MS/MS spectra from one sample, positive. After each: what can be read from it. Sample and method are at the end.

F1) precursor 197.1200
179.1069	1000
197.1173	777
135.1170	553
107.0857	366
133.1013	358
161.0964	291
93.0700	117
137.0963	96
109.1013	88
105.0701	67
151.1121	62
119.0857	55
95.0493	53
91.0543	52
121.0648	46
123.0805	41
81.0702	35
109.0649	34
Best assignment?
C11H17O3+; most likely C11H16O3 as [M+H]+. No structure assigned. Confidence 0.86. Eluted at 7.5 min.
Candidates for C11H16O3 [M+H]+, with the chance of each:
  Loliolide, CC1(C)CC(O)CC2(C)OC(=O)C=C12: 0.29
  other: 0.71
Peak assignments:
  91.0543 = C7H7+
  93.0700 = C7H9+
  95.0493 = C6H7O+
  105.0701 = C8H9+ loss of C3H8O3
  107.0857 = C8H11+ loss of C3H6O3
  109.1013 = C8H13+ loss of C3H4O3
  119.0857 = C9H11+ loss of C2H6O3
  121.0648 = C8H9O+ loss of C3H8O2
  123.0805 = C8H11O+ loss of C3H6O2
  133.1013 = C10H13+ loss of CH2O2 + H2O
  135.1170 = C10H15+ loss of CH2O3
  137.0963 = C9H13O+ loss of C2H4O2
  151.1121 = C10H15O+ loss of CH2O2
  161.0964 = C11H13O+ loss of 2 H2O
  179.1069 = C11H15O2+ loss of H2O
  197.1173 = C11H17O3+ precursor

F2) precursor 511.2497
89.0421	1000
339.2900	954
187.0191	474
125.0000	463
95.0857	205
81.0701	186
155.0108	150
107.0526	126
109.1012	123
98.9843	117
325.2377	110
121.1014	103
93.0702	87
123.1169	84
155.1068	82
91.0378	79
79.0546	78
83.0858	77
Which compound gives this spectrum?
Ranked ion formulas (unconfirmed): C23H44O8PS+ (97% of fragment height). If right, neutral C23H43O8PS, [M+H]+. Assuming C23H44O8PS+: assigned ions: 339.2900 C21H39O3+, 325.2377 C19H33O4+, 155.1068 C9H15O2+, 155.0108 C3H8O5P+, 125.0000 C2H6O4P+, 123.1169 C9H15+, 121.1014 C9H13+, 109.1012 C8H13+, 107.0526 C4H11OS+, 98.9843 H4O4P+, 95.0857 C7H11+, 93.0702 C7H9+, 89.0421 C4H9S+, 83.0858 C6H11+, 81.0701 C6H9+, 79.0546 C6H7+. Eluted at 8.1 min.

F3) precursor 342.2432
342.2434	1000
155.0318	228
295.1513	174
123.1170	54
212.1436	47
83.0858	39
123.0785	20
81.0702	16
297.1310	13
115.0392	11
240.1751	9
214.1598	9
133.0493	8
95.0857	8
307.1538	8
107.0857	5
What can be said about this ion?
Small ions: 123.1170 C9H15+, 83.0858 C6H11+, 81.0702 C6H9+. Eluted at 7.4 min.

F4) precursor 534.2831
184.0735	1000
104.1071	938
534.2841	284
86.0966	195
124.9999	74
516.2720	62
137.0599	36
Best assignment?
Ranked ion formulas (unconfirmed): C25H45NO9P+ (96% of fragment height); C30H41NNaO6+ (100% of fragment height). If right, neutral C25H44NO9P, [M+H]+. Assuming C25H45NO9P+: fragments: 516.2720 C25H43NO8P+, 184.0735 C5H15NO4P+, 124.9999 C2H6O4P+, 104.1071 C5H14NO+, 86.0966 C5H12N+. Eluted at 8.0 min.

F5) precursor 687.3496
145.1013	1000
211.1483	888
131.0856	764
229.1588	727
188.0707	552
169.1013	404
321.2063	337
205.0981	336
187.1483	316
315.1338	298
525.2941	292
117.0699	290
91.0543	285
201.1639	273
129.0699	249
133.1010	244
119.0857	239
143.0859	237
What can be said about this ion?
Small ions: 169.1013 C13H13+, 145.1013 C11H13+, 143.0859 C11H11+, 133.1010 C10H13+, 131.0856 C10H11+, 129.0699 C10H9+, 119.0857 C9H11+, 117.0699 C9H9+, 91.0543 C7H7+. Ranked ion formulas (unconfirmed): C36H51N2O11+ (100% of fragment height). Eluted at 7.5 min.

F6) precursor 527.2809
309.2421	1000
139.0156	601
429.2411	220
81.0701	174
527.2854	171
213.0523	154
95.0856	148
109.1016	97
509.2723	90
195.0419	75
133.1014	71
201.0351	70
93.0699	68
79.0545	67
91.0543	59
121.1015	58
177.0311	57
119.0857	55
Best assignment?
Small ions: 133.1014 C10H13+, 121.1015 C9H13+, 119.0857 C9H11+, 109.1016 C8H13+, 95.0856 C7H11+, 93.0699 C7H9+, 91.0543 C7H7+, 81.0701 C6H9+, 79.0545 C6H7+. Ranked ion formulas (unconfirmed): C24H48O8PS+ (100% of fragment height). Eluted at 8.1 min.

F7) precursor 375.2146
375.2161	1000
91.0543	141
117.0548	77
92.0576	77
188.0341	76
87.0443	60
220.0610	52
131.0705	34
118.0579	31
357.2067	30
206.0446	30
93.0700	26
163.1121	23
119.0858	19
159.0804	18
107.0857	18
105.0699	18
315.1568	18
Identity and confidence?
C20H32NaO5+; most likely C20H32O5 as [M+Na]+. No structure assigned. Confidence 0.78. Eluted at 7.7 min.
Candidates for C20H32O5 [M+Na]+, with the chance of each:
  PGI2, CCCCCC(O)C=CC1C(O)CC2OC(=CCCCC(=O)O)CC21: 0.14
  Thromboxane A2, CCCCCC(O)C=CC1OC2CC(O2)C1CC=CCCCC(=O)O: 0.04
  other: 0.82
Peak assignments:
  87.0443 = C4H7O2+
  91.0543 = C7H7+
  93.0700 = C7H9+
  105.0699 = C8H9+
  107.0857 = C8H11+
  117.0548 = C5H9O3+
  119.0858 = C9H11+
  131.0705 = C6H11O3+
  159.0804 = C11H11O+
  163.1121 = C11H15O+
  315.1568 = C17H24NaO4+ loss of C3H8O
  375.2161 = C20H32NaO5+ precursor

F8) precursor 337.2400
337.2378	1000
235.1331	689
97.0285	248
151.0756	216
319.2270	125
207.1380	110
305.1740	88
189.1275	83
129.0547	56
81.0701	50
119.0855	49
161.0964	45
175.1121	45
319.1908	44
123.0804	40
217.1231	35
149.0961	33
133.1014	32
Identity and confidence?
Ion formula probably C20H33O4+. Confidence 0.79. Eluted at 7.6 min.
Peak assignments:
  81.0701 = C6H9+
  97.0285 = C5H5O2+
  119.0855 = C9H11+
  123.0804 = C8H11O+
  129.0547 = C6H9O3+
  133.1014 = C10H13+
  149.0961 = C10H13O+
  151.0756 = C9H11O2+
  161.0964 = C11H13O+
  175.1121 = C12H15O+
  189.1275 = C13H17O+
  207.1380 = C13H19O2+
  235.1331 = C14H19O3+
  319.2270 = C20H31O3+ loss of H2O
  337.2378 = C20H33O4+ precursor

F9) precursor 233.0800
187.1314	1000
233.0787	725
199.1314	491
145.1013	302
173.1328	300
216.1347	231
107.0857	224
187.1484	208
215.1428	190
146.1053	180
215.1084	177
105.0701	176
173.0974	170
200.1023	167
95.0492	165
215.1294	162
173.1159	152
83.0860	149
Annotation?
Small ions: 145.1013 C11H13+, 107.0857 C8H11+, 105.0701 C8H9+, 95.0492 C6H7O+, 83.0860 C6H11+. Eluted at 7.6 min.

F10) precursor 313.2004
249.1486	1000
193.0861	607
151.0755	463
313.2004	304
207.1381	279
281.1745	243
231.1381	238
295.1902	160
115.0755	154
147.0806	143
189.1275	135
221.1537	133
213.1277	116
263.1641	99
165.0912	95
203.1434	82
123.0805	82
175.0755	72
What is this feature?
C17H29O5+; most likely C17H28O5 as [M+H]+. No structure assigned. Confidence 0.83. Eluted at 7.5 min.
Candidates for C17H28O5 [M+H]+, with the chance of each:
  Arteether, CCOC1OC2OC3(C)CCC4C(C)CCC(C1C)C24OO3: 0.11
  methyl 9-(2-methoxy-3,4-dimethyl-5-oxofuran-2-yl)nonanoate, COC(=O)CCCCCCCCC1(OC)OC(=O)C(C)=C1C: 0.10
  other: 0.79
Peak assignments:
  115.0755 = C6H11O2+
  123.0805 = C8H11O+
  147.0806 = C10H11O+
  151.0755 = C9H11O2+
  165.0912 = C10H13O2+
  203.1434 = C14H19O+
  207.1381 = C13H19O2+
  213.1277 = C15H17O+
  221.1537 = C14H21O2+ loss of C3H8O3
  231.1381 = C15H19O2+ loss of C2H10O3
  249.1486 = C15H21O3+ loss of C2H8O2
  263.1641 = C16H23O3+ loss of CH6O2
  281.1745 = C16H25O4+ loss of CH4O
  295.1902 = C17H27O4+ loss of H2O
  313.2004 = C17H29O5+ precursor

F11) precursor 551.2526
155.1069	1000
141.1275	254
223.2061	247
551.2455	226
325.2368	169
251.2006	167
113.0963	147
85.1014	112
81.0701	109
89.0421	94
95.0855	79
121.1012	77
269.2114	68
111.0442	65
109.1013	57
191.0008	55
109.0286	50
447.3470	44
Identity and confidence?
Small ions: 155.1069 C9H15O2+, 141.1275 C9H17O+, 121.1012 C9H13+, 113.0963 C7H13O+, 111.0442 C6H7O2+, 109.1013 C8H13+, 95.0855 C7H11+, 85.1014 C6H13+, 81.0701 C6H9+. Ranked ion formulas (unconfirmed): C25H43O11S+ (97% of fragment height). Eluted at 8.2 min.

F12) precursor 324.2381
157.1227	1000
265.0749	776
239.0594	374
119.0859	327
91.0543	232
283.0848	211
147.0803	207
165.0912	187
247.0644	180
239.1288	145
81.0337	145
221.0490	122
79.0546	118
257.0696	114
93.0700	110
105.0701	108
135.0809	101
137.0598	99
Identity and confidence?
Ion formula probably C15H34NO6+. This spectrum alone may not be enough to confirm it. Confidence 0.66. Eluted at 8.2 min.
Peak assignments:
  79.0546 = C6H7+
  81.0337 = C5H5O+
  91.0543 = C7H7+
  93.0700 = C7H9+
  105.0701 = C8H9+
  119.0859 = C9H11+
  135.0809 = C9H11O+
  137.0598 = C8H9O2+
  147.0803 = C10H11O+
  157.1227 = C9H17O2+
  165.0912 = C10H13O2+

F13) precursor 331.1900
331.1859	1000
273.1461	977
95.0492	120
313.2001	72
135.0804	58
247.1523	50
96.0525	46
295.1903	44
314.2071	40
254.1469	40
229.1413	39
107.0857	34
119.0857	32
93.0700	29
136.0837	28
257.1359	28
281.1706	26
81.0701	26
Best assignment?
Small ions: 135.0804 C9H11O+, 95.0492 C6H7O+. Eluted at 7.5 min.

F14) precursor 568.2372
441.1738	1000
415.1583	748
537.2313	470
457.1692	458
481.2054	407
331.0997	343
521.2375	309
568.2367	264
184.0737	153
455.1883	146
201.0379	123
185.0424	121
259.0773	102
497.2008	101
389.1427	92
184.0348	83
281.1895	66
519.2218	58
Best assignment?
C25H39NNaO12+; most likely C25H39NO12 as [M+Na]+. No structure assigned. Confidence 0.82. Eluted at 8.0 min.
Peak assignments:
  184.0737 = C10H11NNaO+
  185.0424 = C6H10NaO5+
  201.0379 = C6H10NaO6+
  281.1895 = C20H25O+
  331.0997 = C12H20NaO9+
  389.1427 = C15H26NaO10+
  415.1583 = C17H28NaO10+
  441.1738 = C19H30NaO10+
  455.1883 = C20H32NaO10+
  457.1692 = C19H30NaO11+
  481.2054 = C22H34NaO10+ loss of C3H5NO2
  568.2367 = C25H39NNaO12+ precursor

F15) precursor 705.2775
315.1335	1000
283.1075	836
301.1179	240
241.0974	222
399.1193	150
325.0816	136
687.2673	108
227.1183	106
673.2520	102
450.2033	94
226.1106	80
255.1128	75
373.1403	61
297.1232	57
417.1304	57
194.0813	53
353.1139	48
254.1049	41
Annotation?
C36H41N4O11+; most likely C36H40N4O11 as [M+H]+. No structure assigned. Confidence 0.85. Eluted at 7.5 min.
Peak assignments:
  194.0813 = C10H12NO3+
  227.1183 = C14H15N2O+
  241.0974 = C14H13N2O2+
  255.1128 = C15H15N2O2+
  283.1075 = C16H15N2O3+
  297.1232 = C17H17N2O3+
  301.1179 = C16H17N2O4+
  315.1335 = C17H19N2O4+
  325.0816 = C17H13N2O5+
  353.1139 = C19H17N2O5+
  373.1403 = C19H21N2O6+
  399.1193 = C20H19N2O7+
  417.1304 = C20H21N2O8+
  450.2033 = C25H28N3O5+
  673.2520 = C35H37N4O10+ loss of CH4O
  687.2673 = C36H39N4O10+ loss of H2O

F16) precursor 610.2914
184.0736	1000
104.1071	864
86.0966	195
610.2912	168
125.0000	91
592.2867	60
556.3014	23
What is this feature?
Small ions: 104.1071 C5H14NO+, 86.0966 C5H12N+. Eluted at 8.1 min.

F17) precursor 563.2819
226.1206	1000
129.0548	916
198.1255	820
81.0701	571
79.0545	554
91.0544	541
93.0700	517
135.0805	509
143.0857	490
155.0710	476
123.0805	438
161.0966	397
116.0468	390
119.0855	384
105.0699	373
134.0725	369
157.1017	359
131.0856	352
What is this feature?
C25H43N2O12+; most likely C25H39NO12 as [M+NH4]+. No structure assigned. Another ion of the same compound would help confirm this. Confidence 0.78. Eluted at 8.0 min.
Peak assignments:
  79.0545 = C6H7+
  81.0701 = C6H9+
  91.0544 = C7H7+
  93.0700 = C7H9+
  105.0699 = C8H9+
  119.0855 = C9H11+
  123.0805 = C8H11O+
  129.0548 = C6H9O3+
  131.0856 = C10H11+
  134.0725 = C9H10O+•
  135.0805 = C9H11O+
  143.0857 = C11H11+
  155.0710 = C8H11O3+
  157.1017 = C12H13+
  161.0966 = C11H13O+
  226.1206 = C12H18O4+•

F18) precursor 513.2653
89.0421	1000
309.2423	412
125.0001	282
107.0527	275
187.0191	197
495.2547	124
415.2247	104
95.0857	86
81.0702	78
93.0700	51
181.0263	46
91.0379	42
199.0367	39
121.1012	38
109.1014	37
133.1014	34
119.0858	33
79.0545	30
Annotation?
Neutral losses: H2O to 495.2547. Small ions: 95.0857 C7H11+, 93.0700 C7H9+, 81.0702 C6H9+. Ranked ion formulas (unconfirmed): C23H46O8PS+ (94% of fragment height). Eluted at 8.1 min.

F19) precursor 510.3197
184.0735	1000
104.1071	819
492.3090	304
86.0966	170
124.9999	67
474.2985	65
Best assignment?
Tentatively the lipid LPC 16:1;O (C24H48NO8P, [M+H]+). Confidence 0.95. Eluted at 8.1 min.
Peak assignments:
  86.0966 = C5H12N+
  104.1071 = C5H14NO+
  124.9999 = C2H6O4P+
  184.0735 = C5H15NO4P+
  474.2985 = C24H45NO6P+ loss of 2 H2O
  492.3090 = C24H47NO7P+ loss of H2O

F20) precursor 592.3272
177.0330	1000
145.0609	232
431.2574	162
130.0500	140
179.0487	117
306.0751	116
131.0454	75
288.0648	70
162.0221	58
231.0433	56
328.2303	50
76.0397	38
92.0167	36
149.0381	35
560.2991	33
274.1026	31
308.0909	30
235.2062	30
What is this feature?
Small ions: 145.0609 C5H9N2O3+, 130.0500 C5H8NO3+. Eluted at 8.0 min.

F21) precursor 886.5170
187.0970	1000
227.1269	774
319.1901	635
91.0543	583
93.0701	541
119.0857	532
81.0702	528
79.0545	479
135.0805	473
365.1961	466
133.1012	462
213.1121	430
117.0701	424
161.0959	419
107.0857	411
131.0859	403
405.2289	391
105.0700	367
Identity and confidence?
Ion formula probably C45H76NO16+. Confidence 0.65. Eluted at 8.2 min.
Peak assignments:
  79.0545 = C6H7+
  81.0702 = C6H9+
  91.0543 = C7H7+
  93.0701 = C7H9+
  105.0700 = C8H9+
  107.0857 = C8H11+
  117.0701 = C9H9+
  119.0857 = C9H11+
  131.0859 = C10H11+
  133.1012 = C10H13+
  135.0805 = C9H11O+
  161.0959 = C11H13O+
  187.0970 = C9H15O4+
  213.1121 = C11H17O4+
  319.1901 = C19H27O4+
  365.1961 = C20H29O6+
  405.2289 = C23H33O6+

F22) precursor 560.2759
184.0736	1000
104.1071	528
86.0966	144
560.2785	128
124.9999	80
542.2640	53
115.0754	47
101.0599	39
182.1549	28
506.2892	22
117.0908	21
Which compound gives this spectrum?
Small ions: 104.1071 C5H14NO+, 86.0966 C5H12N+. Eluted at 7.4 min.

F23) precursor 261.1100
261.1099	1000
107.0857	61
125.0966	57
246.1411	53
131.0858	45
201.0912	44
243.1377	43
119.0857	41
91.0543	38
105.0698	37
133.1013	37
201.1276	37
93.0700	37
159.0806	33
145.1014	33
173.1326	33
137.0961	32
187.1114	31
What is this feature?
C13H18NaO4+; most likely C13H18O4 as [M+Na]+. No structure assigned. This scan alone may not settle the call. Confidence 0.83. Eluted at 7.6 min.
Peak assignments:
  91.0543 = C7H7+
  93.0700 = C7H9+
  105.0698 = C8H9+
  107.0857 = C8H11+
  119.0857 = C9H11+
  125.0966 = C8H13O+
  131.0858 = C10H11+
  133.1013 = C10H13+
  137.0961 = C9H13O+
  145.1014 = C11H13+
  159.0806 = C11H11O+
  187.1114 = C13H15O+ loss of H3NaO3
  201.0912 = C13H13O2+ loss of H5NaO2
  261.1099 = C13H18NaO4+ precursor

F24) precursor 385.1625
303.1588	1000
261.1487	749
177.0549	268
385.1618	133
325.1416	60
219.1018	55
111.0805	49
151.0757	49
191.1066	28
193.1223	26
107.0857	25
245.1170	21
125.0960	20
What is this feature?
C20H26NaO6+; most likely C20H26O6 as [M+Na]+. No structure assigned. Confidence 0.77. Eluted at 8.2 min.
Peak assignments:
  111.0805 = C7H11O+
  151.0757 = C9H11O2+
  177.0549 = C10H9O3+
  219.1018 = C13H15O3+
  261.1487 = C16H21O3+
  303.1588 = C18H23O4+ loss of C2H3NaO2
  325.1416 = C18H22NaO4+ loss of C2H4O2
  385.1618 = C20H26NaO6+ precursor

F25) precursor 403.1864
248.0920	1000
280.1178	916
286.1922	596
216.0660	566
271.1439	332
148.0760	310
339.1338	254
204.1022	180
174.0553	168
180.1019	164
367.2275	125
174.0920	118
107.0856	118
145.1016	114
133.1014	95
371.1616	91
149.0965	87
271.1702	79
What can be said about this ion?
C21H27N2O6+; most likely C21H26N2O6 as [M+H]+. No structure assigned. Confidence 0.83. Eluted at 7.5 min.
Peak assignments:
  107.0856 = C8H11+
  133.1014 = C10H13+
  145.1016 = C11H13+
  148.0760 = C9H10NO+
  149.0965 = C10H13O+
  174.0553 = C10H8NO2+
  174.0920 = C11H12NO+
  180.1019 = C10H14NO2+
  204.1022 = C12H14NO2+
  216.0660 = C12H10NO3+
  248.0920 = C13H14NO4+
  271.1439 = C16H19N2O2+
  271.1702 = C18H23O2+
  280.1178 = C14H18NO5+
  286.1922 = C19H26O2+•
  339.1338 = C19H19N2O4+ loss of C2H8O2
  371.1616 = C20H23N2O5+ loss of CH4O

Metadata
Species: Pseudo-nitzschia delicatissima
MS platform: Q-Exactive
Material: culture dissolved organic matter
Extract: unfiltered
Data set: Pseudonitzschia Metabolomes
Accession: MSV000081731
